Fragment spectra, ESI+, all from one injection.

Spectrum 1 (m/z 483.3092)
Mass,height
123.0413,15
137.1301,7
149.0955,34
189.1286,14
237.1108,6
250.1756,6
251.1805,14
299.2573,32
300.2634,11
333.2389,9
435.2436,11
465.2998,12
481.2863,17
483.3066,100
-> Mass differences fit H2O to 465.2998. RT = 5.9 min

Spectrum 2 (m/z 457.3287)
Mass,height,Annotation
107.0835,6,
111.0808,9,C7H11O+
121.0643,7,C8H9O+
123.0427,19,
137.0570,15,
165.0509,6,
165.0899,48,C10H13O2+
179.1059,7,C11H15O2+
193.0890,6,
221.1104,6,
321.2781,8,C21H37O2+
322.2808,6,
455.2452,6,
457.3286,100,C29H45O4+ (precursor)
-> Tentative composition C29H45O4+. The call may need more than this one scan. RT = 7.4 min.
Candidates for C29H44O4 [M+H]+, with the chance of each: CC1C(O)CCC2(C)C1CCC1(C)C2C(=O)C=C2C3CC(C)(C(=O)O)CCC3(C)CCC21C (11%); CC12CCC(C(=O)O)CC1C1=CC(=O)C3C4(C)CCC(O)C(C)(C)C4CCC3(C)C1(C)CC2 (6%); none of these (83%)

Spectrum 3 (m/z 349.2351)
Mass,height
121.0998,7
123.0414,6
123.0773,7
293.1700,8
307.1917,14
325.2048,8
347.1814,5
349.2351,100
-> Tentative composition C19H34NaO4+. RT = 6.5 min

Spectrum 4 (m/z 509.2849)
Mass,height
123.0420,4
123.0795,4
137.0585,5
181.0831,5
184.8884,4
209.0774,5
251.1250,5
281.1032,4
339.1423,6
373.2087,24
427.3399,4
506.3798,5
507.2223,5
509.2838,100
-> Tentative composition C29H42NaO6+. A better scan would help confirm this. RT = 7.9 min

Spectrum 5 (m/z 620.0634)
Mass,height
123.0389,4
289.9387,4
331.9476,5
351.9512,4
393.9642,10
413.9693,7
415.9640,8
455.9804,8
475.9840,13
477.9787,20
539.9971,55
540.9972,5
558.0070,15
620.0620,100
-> Reads as inorganic or metal-containing ion. RT = 9.1 min

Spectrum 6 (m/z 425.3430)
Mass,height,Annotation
85.0288,25,C4H5O2+
107.0865,8,
109.1003,8,C8H13+
121.1009,9,C9H13+
123.1171,9,C9H15+
133.1017,8,C10H13+
149.0959,100,C10H13O+
150.0998,14,
175.1107,18,C12H15O+
189.1276,38,C13H17O+
190.1304,7,
201.1271,8,C14H17O+
203.1425,17,C14H19O+
425.3395,9,C29H45O2+ (precursor)
-> [M+H]+ of C29H44O2; a weak lead is alpha-Tocotrienol, CC(C)=CCCC(C)=CCCC(C)=CCCC1(C)CCc2c(C)c(O)c(C)c(C)c2O1 or something close to it. RT = 6.6 min.
Candidates for C29H44O2 [M+H]+, with the chance of each: alpha-Tocotrienol, CC(C)=CCCC(C)=CCCC(C)=CCCC1(C)CCc2c(C)c(O)c(C)c(C)c2O1 (42%); CC(=CCCC(C)=CCCC(C)=CCCC1(C)CCc2c(C)cc(C)c(C)c2O1)CO (in silico) (10%); none of these (48%)

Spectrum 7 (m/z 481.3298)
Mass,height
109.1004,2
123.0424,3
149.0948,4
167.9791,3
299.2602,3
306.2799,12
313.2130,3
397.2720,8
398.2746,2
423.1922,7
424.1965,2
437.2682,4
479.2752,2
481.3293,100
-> Not annotated. RT = 6.2 min

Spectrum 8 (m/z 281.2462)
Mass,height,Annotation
67.0543,32,C5H7+
79.0545,18,C6H7+
81.0697,74,C6H9+
91.0529,18,C7H7+
93.0700,23,C7H9+
95.0855,100,C7H11+
105.0697,17,C8H9+
107.0860,18,C8H11+
109.1001,61,C8H13+
121.1009,24,C9H13+
123.1162,23,C9H15+
133.1021,14,
147.1167,16,C11H15+
159.1140,14,
-> A weak lead: FA 18:1;O, C18H34O3, [M+H-H2O]+. RT = 7.6 min

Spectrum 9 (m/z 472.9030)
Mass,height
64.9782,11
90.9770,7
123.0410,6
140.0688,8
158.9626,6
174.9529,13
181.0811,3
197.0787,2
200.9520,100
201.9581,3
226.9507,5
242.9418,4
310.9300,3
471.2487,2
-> Reads as inorganic or metal-containing ion. RT = 12.2 min

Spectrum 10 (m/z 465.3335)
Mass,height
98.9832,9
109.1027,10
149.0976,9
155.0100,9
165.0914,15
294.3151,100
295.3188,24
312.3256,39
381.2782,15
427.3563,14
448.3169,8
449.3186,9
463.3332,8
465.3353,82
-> Tentative composition C24H50O6P+. RT = 7.3 min

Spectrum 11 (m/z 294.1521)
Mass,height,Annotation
67.0545,6,C5H7+
81.0693,11,C6H9+
91.0532,10,C7H7+
93.0693,5,C7H9+
105.0718,4,C5H13S+
106.0651,100,C7H8N+
109.1004,6,C8H13+
118.0647,7,C8H8N+
132.0814,5,C9H10N+
133.1011,6,C10H13+
134.0612,7,
147.1171,4,C11H15+
235.0951,4,
260.1650,14,C16H22NO2+ (H2S lost)
-> Tentative composition C16H24NO2S+. RT = 6.0 min

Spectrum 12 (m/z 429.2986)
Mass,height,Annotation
85.0283,6,C4H5O2+
109.1012,5,C8H13+
121.1025,4,
123.0403,4,
133.1017,3,C10H13+
135.0792,11,C9H11O+
149.0960,9,C10H13O+
149.1324,4,C11H17+
175.1124,16,C12H15O+
176.1123,4,
189.1269,4,C13H17O+
197.0771,3,C8H14NaO4+
426.3601,9,
429.2978,100,C25H42NaO4+ (precursor)
-> [M+Na]+ of C25H42O4; a weak lead is Methyl Deoxycholate, COC(=O)CCC(C)C1CCC2C3CCC4CC(O)CCC4(C)C3CC(O)C12C or something close to it. Another ion of the same compound would help confirm this. RT = 7.0 min

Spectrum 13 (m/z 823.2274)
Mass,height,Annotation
123.0413,2,
195.0947,1,
197.0778,1,C8H14NaO4+
209.0761,1,
226.9497,1,
367.1722,1,
425.2147,1,
745.1761,1,C29H38NaO21+ (C6H6 lost)
745.5074,1,
774.5255,1,
820.5559,1,
821.3846,1,
821.5330,1,
823.2272,100,C35H44NaO21+ (precursor)
-> Tentative composition C35H44NaO21+. RT = 11.5 min

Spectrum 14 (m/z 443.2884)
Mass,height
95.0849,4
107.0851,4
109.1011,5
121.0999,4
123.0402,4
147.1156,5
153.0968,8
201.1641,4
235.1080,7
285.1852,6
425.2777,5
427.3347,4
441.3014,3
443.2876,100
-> Mass differences fit H2O to 425.2777. By mass alone: 109.1011 C8H13+, 107.0851 C8H11+, 95.0849 C7H11+. Candidate ion formulas, none certain: C21H39N4O6+ (82% of fragment height). RT = 5.7 min

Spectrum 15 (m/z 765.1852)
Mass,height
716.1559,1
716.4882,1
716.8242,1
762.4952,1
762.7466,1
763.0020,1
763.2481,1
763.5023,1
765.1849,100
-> Tentative composition C32H38NaO20+. A better scan would help confirm this. RT = 10.7 min

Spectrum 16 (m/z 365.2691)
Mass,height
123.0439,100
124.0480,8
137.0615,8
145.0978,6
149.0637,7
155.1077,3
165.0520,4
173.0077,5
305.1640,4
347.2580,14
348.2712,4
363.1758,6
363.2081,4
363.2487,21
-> Mass differences fit H2O to 347.2580. Candidate ion formulas, none certain: C22H37O4+ (32% of fragment height). RT = 6.8 min

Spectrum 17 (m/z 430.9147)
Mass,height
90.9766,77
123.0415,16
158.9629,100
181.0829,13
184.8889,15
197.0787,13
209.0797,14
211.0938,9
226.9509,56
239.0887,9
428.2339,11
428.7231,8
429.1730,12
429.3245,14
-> Reads as inorganic or metal-containing ion. RT = 12.2 min

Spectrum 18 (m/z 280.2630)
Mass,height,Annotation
69.0708,23,C5H9+
81.0699,79,C6H9+
83.0859,43,C6H11+
91.0528,24,C7H7+
95.0855,100,C7H11+
97.1014,21,C7H13+
105.0700,35,C8H9+
107.0845,45,C8H11+
109.1009,75,C8H13+
119.0854,40,C9H11+
121.1006,23,C9H13+
133.0992,40,
147.1162,30,C11H15+
263.2350,24,C18H31O+ (NH3 lost)
-> A weak lead: FA 18:2 amide, C18H33NO, [M+H]+. RT = 7.5 min

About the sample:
Organism or sample type: Mus musculus
MS platform: maXis
Preparation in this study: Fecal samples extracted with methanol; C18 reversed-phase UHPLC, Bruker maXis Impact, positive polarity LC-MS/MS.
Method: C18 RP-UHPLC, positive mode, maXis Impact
Material: feces
Extract: methanol
Data set: SEED Mouse Fecal
Tags: mouse, fecal, SEED
